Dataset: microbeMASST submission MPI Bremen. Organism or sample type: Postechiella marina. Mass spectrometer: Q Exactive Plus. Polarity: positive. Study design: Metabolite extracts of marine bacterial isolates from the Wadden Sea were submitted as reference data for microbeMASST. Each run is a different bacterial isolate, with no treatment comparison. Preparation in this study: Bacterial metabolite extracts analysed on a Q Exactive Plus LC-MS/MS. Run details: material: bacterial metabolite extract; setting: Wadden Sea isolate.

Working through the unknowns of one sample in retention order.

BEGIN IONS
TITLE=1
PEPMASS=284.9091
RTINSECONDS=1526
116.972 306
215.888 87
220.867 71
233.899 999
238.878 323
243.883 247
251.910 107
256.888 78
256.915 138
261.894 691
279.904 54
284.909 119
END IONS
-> Likely inorganic or metal-containing ion. (p = 0.80)

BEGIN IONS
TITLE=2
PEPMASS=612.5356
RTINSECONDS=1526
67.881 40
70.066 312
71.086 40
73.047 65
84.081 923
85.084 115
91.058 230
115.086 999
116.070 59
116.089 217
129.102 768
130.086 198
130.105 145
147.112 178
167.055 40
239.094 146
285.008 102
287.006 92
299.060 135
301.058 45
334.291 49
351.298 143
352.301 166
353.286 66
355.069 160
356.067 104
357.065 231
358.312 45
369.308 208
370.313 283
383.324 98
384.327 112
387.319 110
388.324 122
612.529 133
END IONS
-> [M+H]+ of C36H70N2O5; a weak lead is 5-amino-2-(9-undecanoyloxyicosanoylamino)pentanoic acid, CCCCCCCCCCCC(CCCCCCCC(=O)NC(CCCN)C(=O)O)OC(=O)CCCCCCCCCC or something close to it. Likely class: Carboxylic acids and derivatives. What was isolated is the M+1 isotope of that ion. (p = 0.51)

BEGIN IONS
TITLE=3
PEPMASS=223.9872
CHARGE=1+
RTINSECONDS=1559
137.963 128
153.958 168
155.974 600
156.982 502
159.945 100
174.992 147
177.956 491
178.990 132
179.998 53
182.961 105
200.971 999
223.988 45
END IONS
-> Likely inorganic or metal-containing ion. (p = 0.80)

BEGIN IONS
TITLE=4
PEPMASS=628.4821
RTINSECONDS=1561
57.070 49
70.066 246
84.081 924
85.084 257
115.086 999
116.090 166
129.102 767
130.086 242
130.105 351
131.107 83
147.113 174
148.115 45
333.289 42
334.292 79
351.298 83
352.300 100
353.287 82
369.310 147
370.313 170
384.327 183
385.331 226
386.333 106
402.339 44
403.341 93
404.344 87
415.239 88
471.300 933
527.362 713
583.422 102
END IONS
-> Small ions: 115.086 C5H11N2O+, 84.081 C5H10N+, 70.066 C4H8N+. Commonly read as 84.081 (lysine or pipecolate immonium), 70.066 (proline immonium), though other structures fit. Formula: undetermined. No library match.

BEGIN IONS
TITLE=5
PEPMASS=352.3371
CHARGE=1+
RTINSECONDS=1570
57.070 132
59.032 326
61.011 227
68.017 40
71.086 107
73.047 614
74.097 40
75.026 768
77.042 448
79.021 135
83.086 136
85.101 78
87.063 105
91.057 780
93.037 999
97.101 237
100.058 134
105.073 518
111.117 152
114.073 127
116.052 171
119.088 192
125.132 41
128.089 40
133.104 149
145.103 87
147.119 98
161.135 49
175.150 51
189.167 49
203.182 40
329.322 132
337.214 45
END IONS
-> Small ions: 111.117 C8H15+, 97.101 C7H13+, 83.086 C6H11+. Formula: undetermined. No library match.

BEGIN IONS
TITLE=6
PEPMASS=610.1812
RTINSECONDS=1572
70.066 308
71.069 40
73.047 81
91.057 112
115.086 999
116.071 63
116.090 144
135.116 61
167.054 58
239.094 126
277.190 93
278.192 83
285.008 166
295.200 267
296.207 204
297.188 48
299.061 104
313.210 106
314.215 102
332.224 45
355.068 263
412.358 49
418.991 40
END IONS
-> Likely siloxane background ion. A better scan would help confirm this. (p = 0.93)

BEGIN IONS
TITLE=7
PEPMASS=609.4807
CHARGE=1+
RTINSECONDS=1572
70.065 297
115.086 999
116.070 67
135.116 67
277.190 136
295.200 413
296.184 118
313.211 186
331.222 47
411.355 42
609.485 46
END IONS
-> Likely formula C35H64N2O6 ([M+H]+, ion C35H65N2O6+). Likely class: Carboxylic acids and derivatives. (p = 0.81)

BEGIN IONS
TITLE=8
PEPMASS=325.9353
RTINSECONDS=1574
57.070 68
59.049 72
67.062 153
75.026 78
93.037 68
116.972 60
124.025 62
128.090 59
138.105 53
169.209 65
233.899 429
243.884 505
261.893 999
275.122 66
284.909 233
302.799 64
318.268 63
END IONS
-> Likely inorganic or metal-containing ion. (p = 0.80)

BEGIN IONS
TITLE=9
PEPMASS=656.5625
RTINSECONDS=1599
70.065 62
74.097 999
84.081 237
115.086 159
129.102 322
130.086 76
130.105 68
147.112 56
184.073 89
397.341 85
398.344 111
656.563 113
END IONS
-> Likely formula C38H74N2O6 ([M+H]+, ion C38H75N2O6+). What was isolated is the M+1 isotope of that ion. (p = 0.71)

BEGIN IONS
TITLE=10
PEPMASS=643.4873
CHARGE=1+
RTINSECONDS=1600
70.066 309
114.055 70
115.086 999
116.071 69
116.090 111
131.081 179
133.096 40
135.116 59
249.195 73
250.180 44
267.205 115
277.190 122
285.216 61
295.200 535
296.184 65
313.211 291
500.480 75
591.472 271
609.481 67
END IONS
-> Tentative composition C35H67N2O8+. A better scan would help confirm this. (p = 0.73)

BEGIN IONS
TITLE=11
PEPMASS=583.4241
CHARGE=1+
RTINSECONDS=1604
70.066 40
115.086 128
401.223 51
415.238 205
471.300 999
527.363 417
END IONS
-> Losses from the precursor: C4H8 to 527.363. Likely formula C37H59O3P ([M+H]+, ion C37H60O3P+). Likely class: Benzene and substituted derivatives. (p = 0.82).
Structure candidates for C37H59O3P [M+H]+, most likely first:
- CCCCC(CC)COP1Oc2c(cc(C(C)(C)C)cc2C(C)(C)C)Cc2cc(C(C)(C)C)cc(C(C)(C)C)c2O1 (0.19)
- CCCCCCCCOP1Oc2c(cc(C(C)(C)C)cc2C(C)(C)C)Cc2cc(C(C)(C)C)cc(C(C)(C)C)c2O1 (0.11)
- CCCCCCCCOc1c(C(C)(C)C)cc(C(C)(C)C)c2c1Cc1cc(C(C)(C)C)cc(C(C)(C)C)c1OPO2 (0.03)
- something else (0.67)

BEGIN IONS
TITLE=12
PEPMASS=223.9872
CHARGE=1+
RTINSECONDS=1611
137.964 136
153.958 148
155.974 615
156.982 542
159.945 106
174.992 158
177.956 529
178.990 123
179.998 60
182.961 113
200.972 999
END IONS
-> Likely inorganic or metal-containing ion. (p = 0.80)

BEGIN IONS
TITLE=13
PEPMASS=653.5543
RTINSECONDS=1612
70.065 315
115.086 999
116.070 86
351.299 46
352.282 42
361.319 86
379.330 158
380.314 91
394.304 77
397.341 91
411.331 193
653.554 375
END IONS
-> Fragments: 115.086 C5H11N2O+, 70.065 C4H8N+. Likely formula C37H72N4O5 ([M+H]+, ion C37H73N4O5+). Likely class: Carboxylic acids and derivatives. (p = 0.90)

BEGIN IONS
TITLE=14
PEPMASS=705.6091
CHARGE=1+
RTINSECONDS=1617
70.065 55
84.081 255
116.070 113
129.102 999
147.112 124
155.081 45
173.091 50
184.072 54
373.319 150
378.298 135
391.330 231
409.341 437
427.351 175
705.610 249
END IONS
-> Likely formula C43H80N2O5 ([M+H]+, ion C43H81N2O5+). (p = 0.77)

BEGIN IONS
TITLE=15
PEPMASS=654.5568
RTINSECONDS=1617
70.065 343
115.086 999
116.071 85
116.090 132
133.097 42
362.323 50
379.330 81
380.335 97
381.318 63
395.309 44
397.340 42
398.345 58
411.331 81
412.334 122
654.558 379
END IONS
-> Likely formula C37H72N4O5 ([M+H]+, ion C37H73N4O5+). Likely class: Carboxylic acids and derivatives. What was isolated is the M+1 isotope of that ion. (p = 0.79)

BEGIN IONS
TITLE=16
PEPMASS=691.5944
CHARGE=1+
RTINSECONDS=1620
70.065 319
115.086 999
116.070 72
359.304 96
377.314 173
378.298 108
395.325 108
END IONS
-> [M+H]+ of C42H78N2O5; a weak lead is CCCCCC=CCC=CCCCCCCCCCC(=O)OC(CCCCCCCC)CCCCCCCC(=O)NC(CCCN)C(=O)O or something close to it. (p = 0.53)

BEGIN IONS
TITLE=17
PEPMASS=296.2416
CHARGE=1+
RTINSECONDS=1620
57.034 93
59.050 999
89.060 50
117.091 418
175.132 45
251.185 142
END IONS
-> Losses from the precursor: C2H7N to 251.185. Likely formula C14H30O5 ([M+NH4]+, ion C14H34NO5+). (p = 0.71).
Structure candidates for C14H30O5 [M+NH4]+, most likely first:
- CCOCC(C)OCC(C)OCC(C)OCC(C)O (0.27)
- 2-[2-[2-(2-ethoxypropoxy)propoxy]propoxy]propan-1-ol, CCOC(C)COC(C)COC(C)COC(C)CO (0.08)
- CCOCCCOCCCOCCCOCCCO (in silico) (0.03)
- something else (0.62)
